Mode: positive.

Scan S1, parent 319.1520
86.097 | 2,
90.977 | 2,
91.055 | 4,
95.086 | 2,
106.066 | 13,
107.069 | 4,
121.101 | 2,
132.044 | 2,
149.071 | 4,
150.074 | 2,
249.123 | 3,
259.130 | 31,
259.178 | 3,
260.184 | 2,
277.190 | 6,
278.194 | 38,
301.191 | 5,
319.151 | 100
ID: Ion formula C16H24NaO5+; adduct and structure open. This ion alone may not settle the call. Retention 357 s.

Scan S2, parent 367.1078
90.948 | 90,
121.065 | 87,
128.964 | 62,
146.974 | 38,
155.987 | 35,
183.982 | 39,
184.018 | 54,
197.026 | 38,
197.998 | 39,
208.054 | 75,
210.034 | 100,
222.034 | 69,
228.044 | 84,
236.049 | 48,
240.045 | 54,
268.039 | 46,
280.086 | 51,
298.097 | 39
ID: Low-mass fragments fit 121.065 C8H9O+. Retention 356 s.

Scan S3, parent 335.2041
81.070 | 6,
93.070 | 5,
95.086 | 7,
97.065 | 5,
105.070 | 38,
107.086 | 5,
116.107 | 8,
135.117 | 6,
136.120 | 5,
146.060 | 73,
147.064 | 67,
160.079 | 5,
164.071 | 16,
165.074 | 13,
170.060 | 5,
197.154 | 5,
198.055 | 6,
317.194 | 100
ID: Precursor loses H2O to 317.194. Low-mass fragments fit 135.117 C10H15+, 116.107 C6H14NO+, 107.086 C8H11+, 105.070 C8H9+, 95.086 C7H11+, 93.070 C7H9+, 81.070 C6H9+. Retention 350 s.

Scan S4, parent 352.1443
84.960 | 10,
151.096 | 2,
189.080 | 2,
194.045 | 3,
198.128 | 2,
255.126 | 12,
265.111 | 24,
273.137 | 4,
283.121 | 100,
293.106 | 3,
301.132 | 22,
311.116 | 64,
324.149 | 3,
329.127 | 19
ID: Reads as metal adduct ion. (p = 0.66). Retention 355 s.

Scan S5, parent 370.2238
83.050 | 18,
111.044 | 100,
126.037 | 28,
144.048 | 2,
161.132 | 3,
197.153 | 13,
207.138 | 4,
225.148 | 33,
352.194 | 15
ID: Low-mass fragments fit 111.044 C6H7O2+, 83.050 C5H7O+. Retention 351 s.

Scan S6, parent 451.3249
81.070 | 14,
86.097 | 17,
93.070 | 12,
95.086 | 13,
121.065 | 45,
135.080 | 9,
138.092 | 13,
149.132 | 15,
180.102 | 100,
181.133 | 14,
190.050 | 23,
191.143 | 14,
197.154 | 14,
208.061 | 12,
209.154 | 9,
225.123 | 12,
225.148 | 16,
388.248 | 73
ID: Low-mass fragments fit 149.132 C11H17+, 138.092 C8H12NO+, 135.080 C9H11O+, 121.065 C8H9O+, 95.086 C7H11+, 93.070 C7H9+, 86.097 C5H12N+, 81.070 C6H9+. Often a marker: 86.097 (leucine or isoleucine immonium); isomers are possible. Retention 351 s.

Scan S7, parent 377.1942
86.097 | 2,
111.044 | 3,
151.050 | 2,
190.086 | 12,
247.130 | 3,
266.143 | 2,
267.157 | 100 <C13H24NaO4+>,
332.184 | 4,
377.192 | 36 <precursor>
ID: Ion C19H30NaO6+, likely [M+Na]+ of C19H30O6; structure open. This ion alone may not settle the call. (p = 0.85). Retention 348 s.

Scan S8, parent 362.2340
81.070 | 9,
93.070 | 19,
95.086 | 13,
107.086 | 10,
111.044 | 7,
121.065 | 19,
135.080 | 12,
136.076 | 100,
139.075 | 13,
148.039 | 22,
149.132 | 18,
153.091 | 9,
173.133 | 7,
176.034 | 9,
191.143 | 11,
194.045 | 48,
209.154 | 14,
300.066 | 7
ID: Low-mass fragments fit 173.133 C13H17+, 149.132 C11H17+, 136.076 C8H10NO+, 135.080 C9H11O+, 121.065 C8H9O+, 111.044 C6H7O2+, 107.086 C8H11+, 95.086 C7H11+, 93.070 C7H9+, 81.070 C6H9+. Often a marker: 136.076 (tyrosine immonium); isomers are possible. Retention 355 s.

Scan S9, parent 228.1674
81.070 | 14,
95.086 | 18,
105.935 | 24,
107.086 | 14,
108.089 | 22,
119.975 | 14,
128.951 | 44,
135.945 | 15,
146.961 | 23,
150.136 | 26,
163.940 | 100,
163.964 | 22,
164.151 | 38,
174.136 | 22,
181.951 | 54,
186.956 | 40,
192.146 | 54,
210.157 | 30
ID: Ion formula probably C13H23O3+. The selected precursor is its M+1 isotope peak. Retention 348 s.

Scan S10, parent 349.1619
79.055 | 1,
95.086 | 1,
105.070 | 1,
106.065 | 2,
109.102 | 1,
120.045 | 2,
121.065 | 1,
141.016 | 15 <C4H6NaO4+>,
149.023 | 1,
231.136 | 34 <C13H20NaO2+>,
249.146 | 6 <C13H22NaO3+>,
259.180 | 2,
306.242 | 1,
331.201 | 2,
349.162 | 100 <precursor>
ID: Ion formula probably C17H26NaO6+. (p = 0.87). Retention 358 s.

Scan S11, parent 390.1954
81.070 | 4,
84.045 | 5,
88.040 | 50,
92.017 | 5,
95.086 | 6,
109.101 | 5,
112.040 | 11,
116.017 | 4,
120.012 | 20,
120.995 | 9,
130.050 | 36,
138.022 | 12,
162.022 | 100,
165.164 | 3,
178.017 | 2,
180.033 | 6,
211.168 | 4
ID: Formula candidates: C18H32NO6S+, score 0.26. Low-mass fragments fit 130.050 C5H8NO3+, 112.040 C5H6NO2+, 109.101 C8H13+, 95.086 C7H11+, 88.040 C3H6NO2+. Retention 366 s.

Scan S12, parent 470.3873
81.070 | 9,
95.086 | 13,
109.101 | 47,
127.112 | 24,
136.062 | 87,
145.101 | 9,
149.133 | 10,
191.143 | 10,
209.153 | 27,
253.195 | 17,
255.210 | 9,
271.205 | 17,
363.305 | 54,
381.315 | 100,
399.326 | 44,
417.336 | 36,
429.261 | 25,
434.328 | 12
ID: Low-mass fragments fit 149.133 C11H17+, 145.101 C11H13+, 136.062 C5H6N5+, 127.112 C8H15O+, 109.101 C8H13+, 95.086 C7H11+, 81.070 C6H9+. Often a marker: 136.062 (protonated adenine); isomers are possible. Retention 359 s.

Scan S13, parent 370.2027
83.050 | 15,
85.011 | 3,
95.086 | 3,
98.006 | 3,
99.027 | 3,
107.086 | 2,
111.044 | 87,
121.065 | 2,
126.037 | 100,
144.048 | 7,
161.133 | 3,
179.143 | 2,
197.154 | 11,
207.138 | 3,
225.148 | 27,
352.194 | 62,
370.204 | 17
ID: Low-mass fragments fit 111.044 C6H7O2+, 83.050 C5H7O+. Retention 347 s.

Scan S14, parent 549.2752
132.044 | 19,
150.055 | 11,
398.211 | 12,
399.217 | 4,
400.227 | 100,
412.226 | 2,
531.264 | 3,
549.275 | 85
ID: Formula candidates: C35H37N2O4+, score 0.87; C27H41N4O6S+, score 0.11. Top candidate: [M+H]+ of C35H36N2O4. Assuming C35H37N2O4+: peaks explained: 400.227 C27H30NO2+, 398.211 C27H28NO2+, 150.055 C8H8NO2+, 132.044 C8H6NO+. Retention 359 s.

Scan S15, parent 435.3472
79.055 | 4 <C6H7+>,
81.071 | 55 <C6H9+>,
95.086 | 2,
99.081 | 100 <C6H11O+>,
109.102 | 4,
121.102 | 2,
145.101 | 4,
147.117 | 3,
159.117 | 3,
163.039 | 10 <C9H7O3+>,
164.042 | 7,
238.080 | 3,
253.195 | 8,
255.211 | 4,
271.206 | 6,
283.242 | 6,
381.315 | 6 <C27H41O+ (3 H2O lost)>,
399.326 | 11 <C27H43O2+ (2 H2O lost)>
ID: Ion C27H47O4+, likely [M+H]+ of C27H46O4; structure open. Class: Steroids and steroid derivatives. (p = 0.81). Retention 362 s.
Ranked candidates for C27H46O4 [M+H]+: 3-dehydro-6alpha-hydroxy-28-norteasterone, CC(C)CC(O)C(O)C(C)C1CCC2C3CC(O)C4CC(=O)CCC4(C)C3CCC12C 0.16 | CC(CO)CCC(O)C(C)C1C(O)CC2C3CC=C4CC(O)CCC4(C)C3CCC21C 0.08 | CC(CO)CCC1OC2CC3C4CC(O)C5CC(O)CCC5(C)C4CCC3(C)C2C1C 0.06 | CC(C(O)CCC(C)(C)O)C1CCC2C3CC4OC45CC(O)CCC5(C)C3CCC12C (in silico) 0.05 | other 0.65

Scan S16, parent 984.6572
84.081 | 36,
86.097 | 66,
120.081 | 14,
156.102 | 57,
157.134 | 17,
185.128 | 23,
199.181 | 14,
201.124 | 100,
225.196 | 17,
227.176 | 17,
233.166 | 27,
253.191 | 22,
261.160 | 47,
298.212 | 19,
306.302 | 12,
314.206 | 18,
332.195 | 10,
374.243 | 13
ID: Low-mass fragments fit 157.134 C8H17N2O+, 156.102 C8H14NO2+, 120.081 C8H10N+, 86.097 C5H12N+, 84.081 C5H10N+. Often a marker: 86.097 (leucine or isoleucine immonium), 84.081 (lysine or pipecolate immonium); isomers are possible. Retention 365 s.

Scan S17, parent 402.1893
98.060 | 2,
172.037 | 3,
209.153 | 2,
216.027 | 70 <C9H7NNaO4+>,
227.175 | 2,
237.146 | 4 <C12H22NaO3+>,
247.131 | 1,
265.141 | 28 <C13H22NaO4+>,
330.148 | 3,
356.183 | 8 <C19H27NNaO4+ (CH2O2 lost)>,
372.196 | 2,
384.178 | 6 <C20H27NNaO5+ (H2O lost)>,
386.210 | 2,
402.187 | 100 <precursor>
ID: Ion C20H29NNaO6+, likely [M+Na]+ of C20H29NO6; structure open. Class: Carboxylic acids and derivatives. This ion alone may not settle the call. (p = 0.88). Retention 353 s.

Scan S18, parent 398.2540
81.070 | 2,
83.050 | 13 <C5H7O+>,
95.086 | 2,
105.070 | 2,
109.101 | 2,
111.044 | 100 <C6H7O2+>,
137.060 | 2,
147.117 | 2,
156.102 | 4,
161.132 | 2,
172.169 | 27 <C10H22NO+>,
184.004 | 3,
197.153 | 11 <C12H21O2+>,
207.138 | 3,
225.148 | 34 <C13H21O3+>,
398.259 | 10
ID: Ion formula probably C21H36NO6+. (p = 0.58). Retention 350 s.

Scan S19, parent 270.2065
81.070 | 21 <C6H9+>,
95.086 | 19 <C7H11+>,
100.112 | 19,
105.070 | 17 <C8H9+>,
107.086 | 18 <C8H11+>,
109.101 | 16 <C8H13+>,
121.101 | 21 <C9H13+>,
133.101 | 17 <C10H13+>,
147.117 | 37 <C11H15+>,
159.116 | 14 <C12H15+>,
161.132 | 14 <C12H17+>,
199.148 | 15 <C15H19+ (H9NO3 lost)>,
217.159 | 52 <C15H21O+ (2 H2O + NH3 lost)>,
225.149 | 29 <C13H21O3+ (C2H7N lost)>,
225.196 | 100,
235.170 | 40 <C15H23O2+ (H2O + NH3 lost)>,
242.101 | 36,
270.205 | 26 <precursor>
ID: Ion C15H28NO3+, likely [M+NH4]+ of C15H24O3; structure open. (p = 0.92). Retention 363 s.

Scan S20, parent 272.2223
95.086 | 8 <C7H11+>,
104.071 | 11,
107.086 | 10 <C8H11+>,
109.102 | 11 <C8H13+>,
121.101 | 10 <C9H13+>,
142.160 | 8,
149.132 | 15 <C11H17+>,
163.148 | 19 <C12H19+>,
191.143 | 29 <C13H19O+ (C2H11NO2 lost)>,
195.138 | 100 <C12H19O2+ (C3H11NO lost)>,
209.153 | 36 <C13H21O2+ (C2H9NO lost)>,
212.108 | 12,
213.093 | 14,
222.099 | 8,
226.123 | 10,
227.164 | 9 <C13H23O3+ (C2H7N lost)>,
237.185 | 10 <C15H25O2+ (H2O + NH3 lost)>,
255.159 | 71
ID: Ion C15H30NO3+, likely [M+NH4]+ of C15H26O3; structure open. (p = 0.81). Retention 357 s.

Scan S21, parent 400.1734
172.037 | 2,
191.104 | 3,
207.136 | 3,
216.027 | 84 <C9H7NNaO4+>,
235.130 | 10 <C12H20NaO3+>,
263.125 | 51 <C13H20NaO4+>,
354.167 | 16 <C19H25NNaO4+ (CH2O2 lost)>,
400.173 | 100 <precursor>
ID: Ion formula probably C20H27NNaO6+. (p = 0.77). Retention 355 s.

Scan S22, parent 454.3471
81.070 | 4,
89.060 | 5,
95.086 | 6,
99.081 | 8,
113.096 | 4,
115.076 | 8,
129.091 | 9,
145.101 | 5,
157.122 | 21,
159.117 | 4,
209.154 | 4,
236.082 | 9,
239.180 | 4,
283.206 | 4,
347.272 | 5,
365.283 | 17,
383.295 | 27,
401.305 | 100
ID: Low-mass fragments fit 157.122 C9H17O2+, 145.101 C11H13+, 129.091 C7H13O2+, 115.076 C6H11O2+, 99.081 C6H11O+, 95.086 C7H11+. Retention 349 s.

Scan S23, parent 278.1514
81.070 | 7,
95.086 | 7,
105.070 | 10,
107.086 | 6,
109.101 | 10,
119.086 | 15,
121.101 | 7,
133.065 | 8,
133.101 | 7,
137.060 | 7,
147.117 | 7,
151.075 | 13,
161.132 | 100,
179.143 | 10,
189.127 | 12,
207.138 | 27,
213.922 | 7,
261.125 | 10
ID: Formula candidates: C12H25NO4P+, score 0.57. Top candidate: [M+H]+ of C12H24NO4P. Assuming C12H25NO4P+: fragment formulas: 261.125 C12H22O4P+, 179.143 C12H19O+, 147.117 C11H15+, 133.101 C10H13+, 133.065 C9H9O+, 121.101 C9H13+, 119.086 C9H11+, 109.101 C8H13+, 107.086 C8H11+, 105.070 C8H9+, 95.086 C7H11+, 81.070 C6H9+. Precursor loses NH3 to 261.125. Retention 346 s.

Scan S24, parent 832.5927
335.237 | 10 <C24H31O+>,
353.247 | 31 <C24H33O2+>,
355.263 | 17 <C24H35O2+>,
371.258 | 100 <C24H35O3+>,
372.261 | 4,
373.272 | 9,
389.268 | 6 <C24H37O4+>,
424.305 | 50 <C24H42NO5+>,
425.307 | 3,
426.316 | 3
ID: Ion formula probably C48H82NO10+. (p = 0.57). Retention 360 s.

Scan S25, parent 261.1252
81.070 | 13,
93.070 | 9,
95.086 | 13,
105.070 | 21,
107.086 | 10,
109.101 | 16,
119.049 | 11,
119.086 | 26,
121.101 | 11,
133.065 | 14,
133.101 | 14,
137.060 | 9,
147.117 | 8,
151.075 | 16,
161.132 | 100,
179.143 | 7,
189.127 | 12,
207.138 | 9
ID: Formula candidates: C12H22O4P+, score 0.42; C14H22KO2+, score 0.15. Low-mass fragments fit 161.132 C12H17+, 147.117 C11H15+, 133.101 C10H13+, 121.101 C9H13+, 119.086 C9H11+, 109.101 C8H13+, 107.086 C8H11+, 105.070 C8H9+, 95.086 C7H11+, 93.070 C7H9+, 81.070 C6H9+. Retention 346 s.

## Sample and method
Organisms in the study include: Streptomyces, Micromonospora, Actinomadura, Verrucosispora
Mass spectrometer: Q Exactive
Strain: PTE-036
Extract: ethyl acetate
Method: Q Exactive, C18, positive mode
Medium: medium A1
Time: 7 days
Material: bacterial culture crude extract
Study: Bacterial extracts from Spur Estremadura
